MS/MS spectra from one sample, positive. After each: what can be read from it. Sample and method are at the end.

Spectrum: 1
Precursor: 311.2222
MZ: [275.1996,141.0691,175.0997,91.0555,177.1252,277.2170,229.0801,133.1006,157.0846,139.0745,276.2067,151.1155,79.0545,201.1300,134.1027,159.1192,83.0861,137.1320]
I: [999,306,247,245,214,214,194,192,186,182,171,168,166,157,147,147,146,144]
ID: Ion formula probably C18H31O4+. Estimated probability 0.80. Retention 209 s.
Peak assignments: 79.0545: C6H7+ | 83.0861: C6H11+ | 133.1006: C10H13+ (C8H18O4 lost) | 137.1320: C10H17+ (C8H14O4 lost) | 139.0745: C8H11O2+ (C10H20O2 lost) | 141.0691: C11H9+ (C7H22O4 lost) | 157.0846: C8H13O3+ (C10H18O lost) | 275.1996: C18H27O2+ (2 H2O lost) | 276.2067: C18H28O2+•

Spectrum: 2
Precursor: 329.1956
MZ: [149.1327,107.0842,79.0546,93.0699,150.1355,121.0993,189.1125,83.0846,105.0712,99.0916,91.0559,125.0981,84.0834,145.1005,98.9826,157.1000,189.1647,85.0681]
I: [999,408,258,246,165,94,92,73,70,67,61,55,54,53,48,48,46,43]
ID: C17H29O6+; most likely C17H28O6 as [M+H]+. No structure assigned. Estimated probability 0.85. Retention 209 s.
Peak assignments: 79.0546: C6H7+ | 83.0846: C6H11+ | 93.0699: C7H9+ | 107.0842: C8H11+ | 145.1005: C11H13+ (C6H16O6 lost) | 149.1327: C11H17+ (C6H12O6 lost) | 157.1000: C12H13+ (C5H16O6 lost) | 189.1125: C9H17O4+ (C8H12O2 lost) | 189.1647: C14H21+ (C3H8O6 lost)

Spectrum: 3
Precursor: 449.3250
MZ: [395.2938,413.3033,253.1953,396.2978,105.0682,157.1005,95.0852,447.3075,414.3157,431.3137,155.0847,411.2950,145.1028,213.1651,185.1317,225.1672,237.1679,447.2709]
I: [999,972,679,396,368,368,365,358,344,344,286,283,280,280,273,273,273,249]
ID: The ion is C27H45O5+. Retention 214 s.

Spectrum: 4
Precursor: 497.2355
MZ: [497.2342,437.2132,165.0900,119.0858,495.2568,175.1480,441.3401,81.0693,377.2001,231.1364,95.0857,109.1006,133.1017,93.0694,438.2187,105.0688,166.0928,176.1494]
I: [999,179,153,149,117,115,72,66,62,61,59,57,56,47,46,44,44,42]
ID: The ion is C25H37O10+. This scan alone may not settle the call. Estimated probability 0.90. Retention 216 s.
Peak assignments: 81.0693: C6H9+ | 93.0694: C7H9+ | 95.0857: C7H11+ | 105.0688: C8H9+ | 109.1006: C8H13+ | 119.0858: C9H11+ | 133.1017: C10H13+ | 165.0900: C10H13O2+ | 175.1480: C13H19+ | 231.1364: C15H19O2+ | 437.2132: C23H33O8+ (C2H4O2 lost) | 497.2342: C25H37O10+ precursor

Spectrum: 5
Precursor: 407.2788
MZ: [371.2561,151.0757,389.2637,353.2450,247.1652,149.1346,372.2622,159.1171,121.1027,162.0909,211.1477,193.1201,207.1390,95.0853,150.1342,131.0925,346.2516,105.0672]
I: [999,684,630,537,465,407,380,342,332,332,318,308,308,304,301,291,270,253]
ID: The ion is C24H39O5+. Retention 217 s.

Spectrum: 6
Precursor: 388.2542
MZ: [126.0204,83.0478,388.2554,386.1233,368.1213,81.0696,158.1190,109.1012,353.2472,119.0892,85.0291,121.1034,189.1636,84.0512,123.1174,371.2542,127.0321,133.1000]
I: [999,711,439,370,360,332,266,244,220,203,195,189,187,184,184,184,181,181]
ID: Low-mass fragments fit 123.1174 C9H15+, 109.1012 C8H13+, 85.0291 C4H5O2+, 81.0696 C6H9+. No confident formula. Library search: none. Retention 218 s.

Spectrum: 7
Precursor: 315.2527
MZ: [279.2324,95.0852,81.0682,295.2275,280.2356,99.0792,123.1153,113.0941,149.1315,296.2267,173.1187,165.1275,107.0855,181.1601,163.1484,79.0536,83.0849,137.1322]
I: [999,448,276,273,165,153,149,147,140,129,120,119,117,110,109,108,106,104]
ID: A weak lead: FA 18:1;O2, C18H34O4, [M+H]+. Estimated probability 0.56. Retention 221 s.
Peak assignments: 79.0536: C6H7+ | 83.0849: C6H11+ | 95.0852: C7H11+ | 99.0792: C6H11O+ | 107.0855: C8H11+ | 137.1322: C10H17+ (C8H18O4 lost) | 149.1315: C11H17+ (C7H18O4 lost) | 163.1484: C12H19+ (C6H16O4 lost) | 165.1275: C11H17O+ (C7H18O3 lost) | 279.2324: C18H31O2+ (2 H2O lost)

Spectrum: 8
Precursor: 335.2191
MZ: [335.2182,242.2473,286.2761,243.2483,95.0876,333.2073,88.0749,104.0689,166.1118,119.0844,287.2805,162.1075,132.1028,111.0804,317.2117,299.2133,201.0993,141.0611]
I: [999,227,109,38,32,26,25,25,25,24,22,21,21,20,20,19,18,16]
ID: Ion formula probably C20H31O4+. This scan alone may not settle the call. Retention 228 s.

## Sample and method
Organism: Homo sapiens
Acquired on: maXis
Material: feces (swab extract)
Extract: 90% ethanol
Dataset: AMG 500 09202016
Tags: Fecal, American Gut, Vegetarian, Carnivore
